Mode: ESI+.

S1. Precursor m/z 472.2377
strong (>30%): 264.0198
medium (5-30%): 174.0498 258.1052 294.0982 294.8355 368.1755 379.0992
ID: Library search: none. Formula: undetermined. RT 20.8 min. CE 35.

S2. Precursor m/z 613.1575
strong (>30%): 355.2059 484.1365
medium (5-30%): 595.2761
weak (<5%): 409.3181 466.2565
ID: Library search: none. Candidate ion formulas, none certain: C30H29O14+ (score 0.10, explains 66%). RT 21.1 min. CE 35.

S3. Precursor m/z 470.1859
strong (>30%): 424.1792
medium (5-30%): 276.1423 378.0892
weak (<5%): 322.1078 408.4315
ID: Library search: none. Formula: undetermined. Mass differences fit CH2O2 to 424.1792. RT 21.4 min. CE 35.

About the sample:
Listed for the study as a whole: Petroselinum crispum, blank sample
Mass spectrometer: LTQ-FT (Thermo Fisher Scientific)
This injection: treatment: cultivation shelf grown; tissue: root; organism: Petroselinum crispum; cultivar: Paramount
Project: LC-MS analysis of parsley
